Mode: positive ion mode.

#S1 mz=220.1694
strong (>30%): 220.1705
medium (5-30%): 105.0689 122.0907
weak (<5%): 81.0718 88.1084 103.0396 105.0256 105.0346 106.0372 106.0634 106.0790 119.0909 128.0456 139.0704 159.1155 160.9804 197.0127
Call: Tentative composition C14H22NO+. Elutes at 4.7 min.

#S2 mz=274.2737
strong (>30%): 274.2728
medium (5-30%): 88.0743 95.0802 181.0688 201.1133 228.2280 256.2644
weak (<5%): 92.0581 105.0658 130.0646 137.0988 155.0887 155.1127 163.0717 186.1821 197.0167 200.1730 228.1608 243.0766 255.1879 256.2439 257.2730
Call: Tentative composition C16H36NO2+. Elutes at 4.7 min.

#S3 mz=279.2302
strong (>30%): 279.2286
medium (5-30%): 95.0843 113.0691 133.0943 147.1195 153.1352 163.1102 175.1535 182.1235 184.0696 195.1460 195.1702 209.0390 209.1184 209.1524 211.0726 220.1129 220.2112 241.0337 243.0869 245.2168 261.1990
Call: Tentative composition C18H31O2+. This scan alone may not settle the call. Elutes at 4.8 min.

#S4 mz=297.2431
strong (>30%): 279.2324 [C18H31O2+ (H2O lost)]
medium (5-30%): 95.0868 [C7H11+] 109.1024 [C8H13+] 127.1122 [C8H15O+] 137.1045 137.1340 [C10H17+] 153.1309 175.0898 233.2310 243.2148 261.2249 262.2245 278.2116 280.2365 297.2450 [precursor]
weak (<5%): 81.0744 107.0868 [C8H11+] 121.0966 135.1142 167.1435 [C11H19O+] 257.2518 277.2210
Call: The ion is C18H33O3+. This scan alone may not settle the call. Estimated probability 0.97. Elutes at 4.9 min.

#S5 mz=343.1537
strong (>30%): 163.0755 [C10H11O2+]
medium (5-30%): 105.0324 [C7H5O+ benzoyl] 105.0631 151.1207 164.0760 256.1742 323.2221 341.2420
weak (<5%): 95.0845 [C7H11+] 111.1142 151.0624 167.0540 181.0529 204.0751 217.1484 231.1288 279.2783 286.1670 323.1899 325.1953 325.2180 326.1814
Call: [M+H]+ of C20H22O5, probably Di(propylene glycol) dibenzoate, CC(COCC(C)OC(=O)c1ccccc1)OC(=O)c1ccccc1. Estimated probability 0.73. Elutes at 4.9 min.
Possible structures for C20H22O5 [M+H]+ (probability): Di(propylene glycol) dibenzoate, CC(COCC(C)OC(=O)c1ccccc1)OC(=O)c1ccccc1, p=0.73; 2-(2-benzoyloxypropoxy)propyl benzoate, CC(COC(=O)c1ccccc1)OCC(C)OC(=O)c1ccccc1, p=0.08; 3-(3-benzoyloxypropoxy)propyl benzoate, O=C(OCCCOCCCOC(=O)c1ccccc1)c1ccccc1, p=0.06; not listed, p=0.13

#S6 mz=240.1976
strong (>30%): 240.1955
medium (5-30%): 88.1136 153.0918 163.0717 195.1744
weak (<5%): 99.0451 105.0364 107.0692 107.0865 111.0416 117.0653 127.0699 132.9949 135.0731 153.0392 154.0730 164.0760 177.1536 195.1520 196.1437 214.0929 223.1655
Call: Fragments with one fitting formula: 107.0865 C8H11+, 88.1136 C5H14N+. No formula scored well. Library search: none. Elutes at 5.0 min.

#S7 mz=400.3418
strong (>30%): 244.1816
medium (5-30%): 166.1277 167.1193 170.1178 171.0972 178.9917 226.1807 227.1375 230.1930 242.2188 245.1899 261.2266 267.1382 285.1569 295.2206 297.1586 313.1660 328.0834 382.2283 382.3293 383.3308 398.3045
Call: Tentative formulas, best first: C23H46NO4+ 0.18. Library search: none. Elutes at 5.0 min.

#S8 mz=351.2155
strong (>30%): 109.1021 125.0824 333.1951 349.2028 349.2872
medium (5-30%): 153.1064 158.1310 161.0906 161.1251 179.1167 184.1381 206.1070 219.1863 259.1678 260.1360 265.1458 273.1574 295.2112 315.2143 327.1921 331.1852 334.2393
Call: Fragments with one fitting formula: 161.0906 C6H13N2O3+, 109.1021 C8H13+. No formula scored well. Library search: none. Elutes at 5.0 min.

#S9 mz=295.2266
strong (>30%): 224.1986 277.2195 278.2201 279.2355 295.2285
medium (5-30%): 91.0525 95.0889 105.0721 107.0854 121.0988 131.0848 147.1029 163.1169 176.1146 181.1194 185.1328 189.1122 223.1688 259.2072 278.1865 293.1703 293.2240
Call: Tentative composition C18H31O3+. Elutes at 5.1 min.

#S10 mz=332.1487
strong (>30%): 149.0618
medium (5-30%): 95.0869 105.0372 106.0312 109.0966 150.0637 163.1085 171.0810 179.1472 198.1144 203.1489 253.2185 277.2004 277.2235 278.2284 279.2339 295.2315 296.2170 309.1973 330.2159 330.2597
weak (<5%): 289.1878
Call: Tentative composition C18H22NO5+. This scan alone may not settle the call. Some main peaks are unassigned, so the spectrum may be mixed. Elutes at 5.1 min.

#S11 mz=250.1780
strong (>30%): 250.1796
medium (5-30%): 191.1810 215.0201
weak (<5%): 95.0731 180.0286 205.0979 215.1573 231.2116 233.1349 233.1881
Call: The ion is C13H25NNaO2+. Another ion of the same compound would help confirm this. Elutes at 5.1 min.

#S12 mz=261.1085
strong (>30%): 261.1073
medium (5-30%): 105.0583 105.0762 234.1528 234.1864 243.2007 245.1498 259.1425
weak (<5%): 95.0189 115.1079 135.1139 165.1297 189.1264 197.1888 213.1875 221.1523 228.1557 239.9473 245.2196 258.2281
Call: Tentative composition C13H18NaO4+. Another ion of the same compound would help confirm this. Elutes at 5.1 min.

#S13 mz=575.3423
strong (>30%): 227.1273 [C12H19O4+] 245.1405 [C12H21O5+] 337.1045 365.1379 369.2283 [C20H33O6+] 387.2373 [C20H35O7+] 557.3328 [C29H49O10+ (H2O lost)]
medium (5-30%): 125.0970 [C8H13O+] 189.0780 189.1093 261.1077 263.0978 335.2188 [C20H31O4+] 338.1116 366.1395 370.2392 388.2410 415.2296 [C21H35O8+] 416.2414 539.3251 [C29H47O9+ (2 H2O lost)] 558.3324 575.3452 [precursor]
Call: Tentative composition C29H51O11+. Estimated probability 0.69. Elutes at 5.2 min.

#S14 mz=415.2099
strong (>30%): 119.0856 [C9H11+]
medium (5-30%): 120.0904 135.0819 [C9H11O+] 246.2215 276.1952 415.2113 [precursor]
weak (<5%): 92.0602 103.0549 107.0782 136.0892 147.0618 254.2263 254.2560 281.1339 398.2283 413.2794 413.3076
Call: C24H31O6+; most likely C24H30O6 as [M+H]+. No structure assigned. Estimated probability 0.81. Elutes at 5.2 min.

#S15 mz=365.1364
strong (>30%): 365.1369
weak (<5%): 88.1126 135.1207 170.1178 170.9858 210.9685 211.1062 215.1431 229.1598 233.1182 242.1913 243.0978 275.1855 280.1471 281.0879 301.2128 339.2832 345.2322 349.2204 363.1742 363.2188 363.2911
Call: The ion is C20H22NaO5+. Another ion of the same compound would help confirm this. Elutes at 5.3 min.

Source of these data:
Source: Homo sapiens
Instrument: maXis
Extract: 80% methanol
Treatment: decomposition of donor body outdoors
Method: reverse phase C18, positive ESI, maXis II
Material: skin swab
Clinical group: deceased
Dataset: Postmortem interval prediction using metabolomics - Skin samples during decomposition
